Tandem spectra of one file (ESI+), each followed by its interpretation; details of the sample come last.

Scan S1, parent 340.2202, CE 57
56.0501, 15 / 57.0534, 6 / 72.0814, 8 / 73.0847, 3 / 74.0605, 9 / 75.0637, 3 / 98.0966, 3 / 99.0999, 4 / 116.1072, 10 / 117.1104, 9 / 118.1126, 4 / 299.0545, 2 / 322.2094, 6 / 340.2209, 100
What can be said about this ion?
Losses from the precursor: H2O to 322.2094. By mass alone: 116.1072 C6H14NO+, 98.0966 C6H12N+, 74.0605 C3H8NO+, 72.0814 C4H10N+, 56.0501 C3H6N+. RT 1.6 min.

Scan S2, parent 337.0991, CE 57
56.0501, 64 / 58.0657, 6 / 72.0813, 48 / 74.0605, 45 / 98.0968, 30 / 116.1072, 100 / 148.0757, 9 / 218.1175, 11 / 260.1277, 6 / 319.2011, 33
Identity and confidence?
Ranked ion formulas (unconfirmed): C10H17N4O9+ (75% of fragment height). Top candidate: [M+H]+ of C10H16N4O9. Assuming C10H17N4O9+: peaks explained: 148.0757 C9H10NO+, 116.1072 C6H14NO+, 98.0968 C6H12N+, 74.0605 C3H8NO+, 72.0813 C4H10N+, 58.0657 C3H8N+, 56.0501 C3H6N+. The spectrum may be mixed. RT 1.6 min.

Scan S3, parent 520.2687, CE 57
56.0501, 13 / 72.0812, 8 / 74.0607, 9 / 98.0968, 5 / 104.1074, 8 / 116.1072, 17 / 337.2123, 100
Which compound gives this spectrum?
By mass alone: 116.1072 C6H14NO+, 104.1074 C5H14NO+, 98.0968 C6H12N+, 74.0607 C3H8NO+, 72.0812 C4H10N+, 56.0501 C3H6N+. Ranked ion formulas (unconfirmed): C23H42N3O8S+ (89% of fragment height). RT 1.5 min.

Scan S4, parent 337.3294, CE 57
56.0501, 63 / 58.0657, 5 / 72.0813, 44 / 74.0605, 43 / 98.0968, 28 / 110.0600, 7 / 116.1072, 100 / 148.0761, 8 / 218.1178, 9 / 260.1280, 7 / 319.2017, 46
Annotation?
By mass alone: 116.1072 C6H14NO+, 110.0600 C6H8NO+, 98.0968 C6H12N+, 74.0605 C3H8NO+, 72.0813 C4H10N+, 58.0657 C3H8N+, 56.0501 C3H6N+. The spectrum may be mixed. RT 1.6 min.

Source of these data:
MS platform: Thermo Q Exactive HF hybrid Orbitrap
Preparation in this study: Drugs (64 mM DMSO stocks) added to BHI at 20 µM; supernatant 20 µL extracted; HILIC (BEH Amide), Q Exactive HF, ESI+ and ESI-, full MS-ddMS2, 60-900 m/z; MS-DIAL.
Dose: 20 µM
Run type: medium control
Material: bacterial growth medium
Medium: Brain Heart Infusion
Treatment: Acebutololhydrochloride
Title: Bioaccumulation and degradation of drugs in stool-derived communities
